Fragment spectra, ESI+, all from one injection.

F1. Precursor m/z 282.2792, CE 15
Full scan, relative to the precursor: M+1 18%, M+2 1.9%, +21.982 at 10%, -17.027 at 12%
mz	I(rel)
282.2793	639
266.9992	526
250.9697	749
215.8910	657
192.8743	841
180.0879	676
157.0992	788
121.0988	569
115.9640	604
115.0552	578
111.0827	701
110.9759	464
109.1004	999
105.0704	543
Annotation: Tentative composition C18H36NO+. Some main peaks are unassigned, so the spectrum may be mixed. RT 9.1 min.

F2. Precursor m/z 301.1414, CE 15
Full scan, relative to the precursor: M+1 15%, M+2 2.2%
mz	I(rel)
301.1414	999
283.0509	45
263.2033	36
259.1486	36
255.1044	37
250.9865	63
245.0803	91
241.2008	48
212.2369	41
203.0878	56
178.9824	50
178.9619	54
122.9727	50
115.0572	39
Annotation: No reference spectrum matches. Formula: undetermined. Precursor loses C4H8 to 245.0803. RT 8.8 min.

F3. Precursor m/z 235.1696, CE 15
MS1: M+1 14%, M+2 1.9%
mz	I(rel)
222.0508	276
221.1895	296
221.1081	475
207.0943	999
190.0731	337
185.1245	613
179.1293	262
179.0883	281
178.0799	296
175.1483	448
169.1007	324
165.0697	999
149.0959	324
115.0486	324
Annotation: Tentative composition C15H23O2+. A better scan would help confirm this. Some main peaks are unassigned, so the spectrum may be mixed. RT 8.5 min.

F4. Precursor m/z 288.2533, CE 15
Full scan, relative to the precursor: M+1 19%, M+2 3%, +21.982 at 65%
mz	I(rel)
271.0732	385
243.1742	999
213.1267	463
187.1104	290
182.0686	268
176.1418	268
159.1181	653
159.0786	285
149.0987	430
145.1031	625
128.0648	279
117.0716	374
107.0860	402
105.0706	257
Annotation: Tentative composition C16H34NO3+. A better scan would help confirm this. Some main peaks are unassigned, so the spectrum may be mixed. RT 8.0 min.

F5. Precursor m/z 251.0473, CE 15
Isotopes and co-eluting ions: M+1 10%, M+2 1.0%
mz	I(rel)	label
251.0481	884	C12H12O4P+ precursor
233.0368	227	C12H10O3P+ (loss of H2O)
216.0311	89
215.0251	335
192.9994	135
192.9790	146
192.0000	78
191.0021	177
175.0160	337	C6H8O4P+ (loss of C6H4)
168.0576	174
153.0716	390
153.0666	287
152.0633	999
151.0553	159	C12H7+ (loss of H5O4P)
Annotation: Tentative composition C12H12O4P+. (p = 0.86). RT 9.3 min.

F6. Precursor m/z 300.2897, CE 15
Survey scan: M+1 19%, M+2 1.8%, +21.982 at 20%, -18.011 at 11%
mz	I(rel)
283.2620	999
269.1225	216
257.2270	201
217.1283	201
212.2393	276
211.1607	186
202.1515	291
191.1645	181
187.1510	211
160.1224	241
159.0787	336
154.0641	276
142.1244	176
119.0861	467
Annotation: Composition C18H38NO2+; not identified further. Some main peaks are unassigned, so the spectrum may be mixed. RT 9.4 min.

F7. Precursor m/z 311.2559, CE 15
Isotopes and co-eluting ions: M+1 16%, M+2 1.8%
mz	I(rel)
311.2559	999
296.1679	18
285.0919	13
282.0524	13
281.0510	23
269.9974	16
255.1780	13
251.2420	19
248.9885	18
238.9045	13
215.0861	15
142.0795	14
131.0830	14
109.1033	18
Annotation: Tentative composition C19H35O3+. The call may need more than this one scan. RT 9.3 min.

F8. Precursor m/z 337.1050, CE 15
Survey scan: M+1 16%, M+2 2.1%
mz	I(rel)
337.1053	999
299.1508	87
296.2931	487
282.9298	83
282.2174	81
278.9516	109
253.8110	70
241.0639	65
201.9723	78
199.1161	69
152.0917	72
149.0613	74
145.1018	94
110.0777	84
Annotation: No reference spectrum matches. Formula: undetermined. By mass alone: 145.1018 C11H13+. RT 8.1 min.

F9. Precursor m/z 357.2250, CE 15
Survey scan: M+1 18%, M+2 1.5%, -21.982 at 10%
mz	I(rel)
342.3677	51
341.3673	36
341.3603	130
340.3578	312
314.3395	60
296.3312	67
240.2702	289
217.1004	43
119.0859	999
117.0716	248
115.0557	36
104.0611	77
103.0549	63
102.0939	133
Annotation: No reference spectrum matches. Formula: undetermined. By mass alone: 119.0859 C9H11+, 103.0549 C8H7+. RT 8.4 min.

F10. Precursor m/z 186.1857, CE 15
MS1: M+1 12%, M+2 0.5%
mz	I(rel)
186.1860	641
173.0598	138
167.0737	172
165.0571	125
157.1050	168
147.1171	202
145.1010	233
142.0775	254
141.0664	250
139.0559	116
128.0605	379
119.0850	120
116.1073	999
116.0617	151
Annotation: Composition C11H24NO+; not identified further. A better scan would help confirm this. Some main peaks are unassigned, so the spectrum may be mixed. RT 8.0 min.

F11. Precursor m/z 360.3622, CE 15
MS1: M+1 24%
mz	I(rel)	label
360.3627	999	C25H46N+ precursor
342.3463	33
323.1907	29
322.2688	96
318.2077	33
314.1292	30
290.6798	34
269.3049	195
268.2999	546	C18H38N+ (loss of C7H8)
219.0997	31
163.0750	80
157.8902	49
106.0383	41
105.0341	157
Annotation: Tentatively Cetalkonium, CCCCCCCCCCCCCCCC[N+](C)(C)Cc1ccccc1 or a related isomer (C25H46N, [M]+). (p = 0.58). RT 8.6 min.
Possible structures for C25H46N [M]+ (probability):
- Cetalkonium, CCCCCCCCCCCCCCCC[N+](C)(C)Cc1ccccc1 0.58
- not listed 0.42

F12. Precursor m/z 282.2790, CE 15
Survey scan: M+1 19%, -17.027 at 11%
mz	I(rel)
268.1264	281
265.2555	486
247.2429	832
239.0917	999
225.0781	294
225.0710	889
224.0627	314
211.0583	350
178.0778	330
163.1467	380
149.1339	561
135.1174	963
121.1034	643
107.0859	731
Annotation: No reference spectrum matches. Formula: undetermined. Precursor loses H2O + NH3 to 247.2429. RT 8.6 min.

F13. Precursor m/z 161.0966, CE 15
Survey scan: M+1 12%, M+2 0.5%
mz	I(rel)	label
149.0451	98
148.0356	108
145.0645	145	C10H9O+ (loss of CH4)
131.0474	113
123.0454	124
122.9644	116
122.0674	124
119.0499	255	C8H7O+ (loss of C3H6)
118.0783	116
117.0714	484
115.0541	189	C9H7+ (loss of C2H6O)
105.0750	129
105.0698	196	C8H9+ (loss of C3H4O)
105.0342	999	C7H5O+ (loss of C4H8)
Annotation: Tentative composition C11H13O+. (p = 0.90). RT 8.5 min.

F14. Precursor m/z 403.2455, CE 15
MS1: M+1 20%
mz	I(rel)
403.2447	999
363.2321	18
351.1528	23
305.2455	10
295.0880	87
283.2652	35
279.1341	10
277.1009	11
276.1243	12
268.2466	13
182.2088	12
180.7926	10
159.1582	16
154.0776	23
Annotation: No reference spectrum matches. Formula: undetermined. RT 9.4 min.

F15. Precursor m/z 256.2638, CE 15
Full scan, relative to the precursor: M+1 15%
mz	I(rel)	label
256.2643	999	C16H34NO+ precursor
189.1647	42
187.1141	40
172.1114	39
145.1435	39
145.0646	49
139.1127	314	C9H15O+ (loss of C7H19N)
137.0795	39
130.1230	76	C7H16NO+ (loss of C9H18)
121.1021	360	C9H13+ (loss of C7H21NO)
116.1048	65
115.0547	53
102.0940	41
100.0767	120	C5H10NO+ (loss of C11H24)
Annotation: Tentative composition C16H34NO+. The call may need more than this one scan. (p = 0.83). RT 9.6 min.
Possible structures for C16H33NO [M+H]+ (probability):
- N-methylpentadecanamide, CCCCCCCCCCCCCCC(=O)NC 0.09
- N,N-dimethyltetradecanamide, CCCCCCCCCCCCCC(=O)N(C)C 0.08
- not listed 0.83

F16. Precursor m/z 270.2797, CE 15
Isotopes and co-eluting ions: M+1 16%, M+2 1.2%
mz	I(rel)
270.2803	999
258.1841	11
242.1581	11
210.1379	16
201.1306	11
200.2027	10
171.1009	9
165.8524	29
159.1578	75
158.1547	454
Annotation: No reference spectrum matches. Ranked ion formulas (unconfirmed): C17H36NO+ 0.36. RT 9.7 min.

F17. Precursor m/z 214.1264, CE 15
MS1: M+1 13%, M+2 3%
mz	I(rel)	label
214.1265	114	C11H20NOS+ precursor
188.1061	83
187.0460	73
176.0617	83
176.0560	106
169.0995	67
165.0733	79	C10H13S+ (loss of CH7NO)
153.0703	87
142.0798	201
141.0712	107
133.1020	113	C10H13+ (loss of CH7NOS)
119.0850	71	C9H11+ (loss of C2H9NOS)
105.0706	69	C8H9+ (loss of C3H11NOS)
102.0016	999	C3H4NOS+ (loss of C8H16)
Annotation: Tentatively Octhilinone, CCCCCCCCn1sccc1=O (C11H19NOS, [M+H]+). (p = 0.58). RT 7.7 min.
Possible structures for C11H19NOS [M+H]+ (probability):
- Octhilinone, CCCCCCCCn1sccc1=O 0.58
- not listed 0.42

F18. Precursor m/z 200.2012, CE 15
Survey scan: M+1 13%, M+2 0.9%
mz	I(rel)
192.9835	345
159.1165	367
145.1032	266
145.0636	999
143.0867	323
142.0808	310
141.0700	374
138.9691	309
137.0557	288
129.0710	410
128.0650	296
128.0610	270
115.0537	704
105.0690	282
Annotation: Tentative composition C12H26NO+. A better scan would help confirm this. Some main peaks are unassigned, so the spectrum may be mixed. RT 8.4 min.

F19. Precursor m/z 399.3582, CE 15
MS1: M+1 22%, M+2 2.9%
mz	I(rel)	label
297.2981	220
296.2948	999	C19H38NO+ (loss of C4H9NO2)
Annotation: Likely pendecamaine, CCCCCCCCCCCCCCCC(=O)NCCC[N+](C)(C)CC(=O)[O-] or a close isomer (C23H46N2O3, [M+H]+). (p = 0.80). RT 8.5 min.
Possible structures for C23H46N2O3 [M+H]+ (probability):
- pendecamaine, CCCCCCCCCCCCCCCC(=O)NCCC[N+](C)(C)CC(=O)[O-] 0.80
- not listed 0.20

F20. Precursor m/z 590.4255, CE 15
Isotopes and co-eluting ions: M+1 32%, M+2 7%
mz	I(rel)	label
590.4329	488	C31H60NO9+ precursor
590.4226	711	C31H60NO9+ precursor
574.4070	636
574.3937	451	C30H56NO9+ (loss of CH4)
573.4012	843	C31H57O9+ (loss of NH3)
573.3922	879
292.2324	438
291.2307	999	C19H31O2+
248.2118	265
247.2030	981
177.1138	446
163.1114	377	C11H15O+
147.0801	599	C10H11O+
121.0651	529	C8H9O+
Annotation: Tentative composition C31H60NO9+. (p = 0.72). RT 9.1 min.

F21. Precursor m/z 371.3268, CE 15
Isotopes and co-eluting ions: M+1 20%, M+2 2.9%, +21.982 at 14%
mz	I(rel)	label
270.2704	30
269.2671	215
268.2633	999	C17H34NO+ (loss of C4H9NO2)
256.2362	25
255.2318	156	C16H31O2+ (loss of C5H12N2O)
Annotation: Tentative composition C21H43N2O3+. (p = 0.77). RT 7.9 min.

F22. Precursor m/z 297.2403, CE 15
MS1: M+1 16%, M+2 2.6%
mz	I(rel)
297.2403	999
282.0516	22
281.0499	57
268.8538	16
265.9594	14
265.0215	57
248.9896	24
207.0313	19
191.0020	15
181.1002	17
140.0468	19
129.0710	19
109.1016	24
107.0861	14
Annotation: Tentative composition C18H33O3+. The call may need more than this one scan. RT 9.2 min.

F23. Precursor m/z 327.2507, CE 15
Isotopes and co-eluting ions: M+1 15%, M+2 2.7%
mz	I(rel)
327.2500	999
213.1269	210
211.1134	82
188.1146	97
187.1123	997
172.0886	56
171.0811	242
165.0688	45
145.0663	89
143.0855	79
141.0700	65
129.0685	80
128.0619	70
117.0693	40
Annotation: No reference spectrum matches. Formula: undetermined. RT 9.0 min.

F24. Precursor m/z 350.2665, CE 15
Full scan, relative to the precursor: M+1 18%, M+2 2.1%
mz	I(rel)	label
350.2656	525	C19H37NNaO3+ precursor
313.2148	64
306.2724	25
305.2649	263
304.2603	999	C18H35NNaO+ (loss of CH2O2)
239.8182	20
156.9811	24
Annotation: Tentative composition C19H37NNaO3+. Another ion of the same compound would help confirm this. (p = 0.55). RT 9.1 min.

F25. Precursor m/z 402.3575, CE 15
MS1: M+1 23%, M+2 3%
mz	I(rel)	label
402.3575	54	C23H48NO4+ precursor
284.2664	188
283.2633	999	C18H35O2+ (loss of C5H13NO2)
Annotation: Tentative composition C23H48NO4+. (p = 0.51). RT 8.3 min.
Possible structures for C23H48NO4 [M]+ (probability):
- 2-hexadecanoyloxyethyl-bis(2-hydroxyethyl)-methylazanium, CCCCCCCCCCCCCCCC(=O)OCC[N+](C)(CCO)CCO 0.12
- not listed 0.88

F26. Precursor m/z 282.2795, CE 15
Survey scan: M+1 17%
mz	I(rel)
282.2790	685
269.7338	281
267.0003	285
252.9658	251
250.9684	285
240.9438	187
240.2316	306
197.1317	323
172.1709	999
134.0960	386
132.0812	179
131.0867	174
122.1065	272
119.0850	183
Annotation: Tentative composition C18H36NO+. RT 9.7 min.

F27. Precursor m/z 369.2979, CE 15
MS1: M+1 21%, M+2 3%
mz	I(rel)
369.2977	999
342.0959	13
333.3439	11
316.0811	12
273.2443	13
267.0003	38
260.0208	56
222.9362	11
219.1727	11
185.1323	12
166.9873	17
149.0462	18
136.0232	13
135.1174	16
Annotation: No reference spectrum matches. Formula: undetermined. By mass alone: 135.1174 C10H15+. RT 9.8 min.

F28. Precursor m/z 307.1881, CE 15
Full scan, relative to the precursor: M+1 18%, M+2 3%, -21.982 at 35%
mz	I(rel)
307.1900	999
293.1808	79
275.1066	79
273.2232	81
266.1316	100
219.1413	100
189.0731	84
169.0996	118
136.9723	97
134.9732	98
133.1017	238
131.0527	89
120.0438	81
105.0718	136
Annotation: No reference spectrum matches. Formula: undetermined. RT 8.0 min.

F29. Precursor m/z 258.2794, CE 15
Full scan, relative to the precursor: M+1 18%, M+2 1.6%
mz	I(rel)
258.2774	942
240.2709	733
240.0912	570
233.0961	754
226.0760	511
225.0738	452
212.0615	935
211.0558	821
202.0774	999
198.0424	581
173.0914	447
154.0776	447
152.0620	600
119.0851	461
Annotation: Tentative composition C16H36NO+. A better scan would help confirm this. Some main peaks are unassigned, so the spectrum may be mixed. RT 8.0 min.

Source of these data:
MS platform: Waters SYNAPT G2-S
